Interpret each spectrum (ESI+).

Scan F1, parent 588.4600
334.237 1
348.250 32 C19H35NNaO3+
349.253 6
362.265 3 C20H37NNaO3+
588.458 100 precursor
Interpretation: C34H63NNaO5+; most likely C34H63NO5 as [M+Na]+. No structure assigned. Likely class: Carboxylic acids and derivatives. Observed at 787 s.
Candidates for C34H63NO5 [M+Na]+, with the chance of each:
CC(C)CCCCCCCC=CCCC(=O)OC(CCCCCCCCCCCC(C)C)CC(=O)NCC(=O)O (30%)
CCCCCC=CCCCCCCCC(=O)OC(CCCCCCCC)CCCCCCCC(=O)NCC(=O)O (14%)
2-[9-[(Z)-tetradec-9-enoyl]oxyoctadecanoylamino]acetic acid, CCCCC=CCCCCCCCC(=O)OC(CCCCCCCCC)CCCCCCCC(=O)NCC(=O)O (3%)
none of these (53%)

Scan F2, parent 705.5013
57.070 3
71.085 12 C5H11+
85.101 9 C6H13+
327.077 64 C18H16O4P+
399.308 2
453.217 100 C27H34O4P+
579.358 69 C36H52O4P+
620.428 3
705.497 22 precursor
Interpretation: Ion formula probably C45H70O4P+. Likely class: Organic phosphoric acids and derivatives. Observed at 796 s.
Candidates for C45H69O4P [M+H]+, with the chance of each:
tris(2-nonylphenyl) phosphate, CCCCCCCCCc1ccccc1OP(=O)(Oc1ccccc1CCCCCCCCC)Oc1ccccc1CCCCCCCCC (9%)
tris[2-(7-methyloctyl)phenyl] phosphate, CC(C)CCCCCCc1ccccc1OP(=O)(Oc1ccccc1CCCCCCC(C)C)Oc1ccccc1CCCCCCC(C)C (7%)
tris(4-nonylphenyl) phosphate, CCCCCCCCCc1ccc(OP(=O)(Oc2ccc(CCCCCCCCC)cc2)Oc2ccc(CCCCCCCCC)cc2)cc1 (7%)
CCCCCCC(C)(C)c1ccc(OP(=O)(Oc2ccc(C(C)(C)CCCCCC)cc2)Oc2ccc(C(C)(C)CCCCCC)cc2)cc1 (in silico) (4%)
none of these (73%)

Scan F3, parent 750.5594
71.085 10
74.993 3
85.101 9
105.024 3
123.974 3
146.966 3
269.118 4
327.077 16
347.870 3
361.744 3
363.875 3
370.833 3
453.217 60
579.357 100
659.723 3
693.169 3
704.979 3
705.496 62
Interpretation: Low-mass fragments fit 85.101 C6H13+, 71.085 C5H11+. Observed at 800 s.

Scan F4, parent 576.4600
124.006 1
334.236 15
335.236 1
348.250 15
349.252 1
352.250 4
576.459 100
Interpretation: Likely NAGly 15:0/16:0, CCCCCCCCCCCCCCC(=O)OC(CCCCCCCC)CCCCCCC(=O)NCC(=O)O or a close isomer (C33H63NO5, [M+Na]+). Observed at 798 s.

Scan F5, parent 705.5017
57.069 3
71.085 12 C5H11+
85.101 8 C6H13+
327.077 60 C18H16O4P+
355.282 3
399.307 3
453.217 100 C27H34O4P+
579.358 72 C36H52O4P+
705.497 21 precursor
Interpretation: Ion formula probably C45H70O4P+. Likely class: Organic phosphoric acids and derivatives. Observed at 786 s.
Candidates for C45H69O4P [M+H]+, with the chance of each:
tris(2-nonylphenyl) phosphate, CCCCCCCCCc1ccccc1OP(=O)(Oc1ccccc1CCCCCCCCC)Oc1ccccc1CCCCCCCCC (9%)
tris[2-(7-methyloctyl)phenyl] phosphate, CC(C)CCCCCCc1ccccc1OP(=O)(Oc1ccccc1CCCCCCC(C)C)Oc1ccccc1CCCCCCC(C)C (7%)
tris(4-nonylphenyl) phosphate, CCCCCCCCCc1ccc(OP(=O)(Oc2ccc(CCCCCCCCC)cc2)Oc2ccc(CCCCCCCCC)cc2)cc1 (7%)
CCCCCCC(C)(C)c1ccc(OP(=O)(Oc2ccc(C(C)(C)CCCCCC)cc2)Oc2ccc(C(C)(C)CCCCCC)cc2)cc1 (in silico) (4%)
none of these (73%)

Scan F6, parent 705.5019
57.070 3
71.085 10 C5H11+
85.101 10 C6H13+
327.077 57 C18H16O4P+
399.306 2
453.217 100 C27H34O4P+
579.357 71 C36H52O4P+
705.497 21 precursor
Interpretation: Ion formula probably C45H70O4P+. Likely class: Organic phosphoric acids and derivatives. Observed at 794 s.
Candidates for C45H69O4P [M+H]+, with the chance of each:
tris(2-nonylphenyl) phosphate, CCCCCCCCCc1ccccc1OP(=O)(Oc1ccccc1CCCCCCCCC)Oc1ccccc1CCCCCCCCC (9%)
tris[2-(7-methyloctyl)phenyl] phosphate, CC(C)CCCCCCc1ccccc1OP(=O)(Oc1ccccc1CCCCCCC(C)C)Oc1ccccc1CCCCCCC(C)C (7%)
tris(4-nonylphenyl) phosphate, CCCCCCCCCc1ccc(OP(=O)(Oc2ccc(CCCCCCCCC)cc2)Oc2ccc(CCCCCCCCC)cc2)cc1 (7%)
CCCCCCC(C)(C)c1ccc(OP(=O)(Oc2ccc(C(C)(C)CCCCCC)cc2)Oc2ccc(C(C)(C)CCCCCC)cc2)cc1 (in silico) (4%)
none of these (73%)

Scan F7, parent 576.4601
334.234 24 C18H33NNaO3+
335.238 5
348.250 1 C19H35NNaO3+
362.265 1
405.227 1
576.458 100 precursor
Interpretation: Likely NAGly 15:0/16:0, CCCCCCCCCCCCCCC(=O)OC(CCCCCCCC)CCCCCCC(=O)NCC(=O)O or a close isomer (C33H63NO5, [M+Na]+). Likely class: Carboxylic acids and derivatives. Observed at 787 s.
Candidates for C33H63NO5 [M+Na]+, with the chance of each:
Topostin B-553, CCCCCCCCCCCCCC(CC(=O)NCC(=O)O)OC(=O)CCCCCCCCCCCC(C)C (29%)
NAGly 15:0/16:0, CCCCCCCCCCCCCCC(=O)OC(CCCCCCCC)CCCCCCC(=O)NCC(=O)O (26%)
CC(C)CCCCCCCCCCCC(=O)OC(CCCCCCCCCCC(C)C)CC(=O)NCC(=O)O (8%)
CC(C)CCCCCCCCCCCC(CC(=O)NCC(=O)O)OC(=O)CCCCCCCCCCC(C)C (5%)
none of these (32%)

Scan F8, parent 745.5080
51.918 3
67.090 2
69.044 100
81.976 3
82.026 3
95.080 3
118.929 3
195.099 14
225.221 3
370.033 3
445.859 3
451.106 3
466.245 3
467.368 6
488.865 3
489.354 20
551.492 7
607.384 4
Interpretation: Low-mass fragments fit 69.044 C3H5N2+. Ranked ion formulas (unconfirmed): C39H70N4NaO8+, score 0.10. Observed at 778 s.

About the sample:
Source given for the study: environmental samples
Mass spectrometer: LTQ Orbitrap Elite
Preparation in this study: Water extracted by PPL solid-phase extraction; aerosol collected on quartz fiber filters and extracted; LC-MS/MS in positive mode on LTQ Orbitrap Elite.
Run details: latitude and longitude as deposited: 32.58 N, 117.13 W; extract: PPL solid-phase extraction; method: LC-MS/MS positive mode, LTQ Orbitrap Elite; site: Imperial Beach; setting: surf zone; material: seawater or river water
Title: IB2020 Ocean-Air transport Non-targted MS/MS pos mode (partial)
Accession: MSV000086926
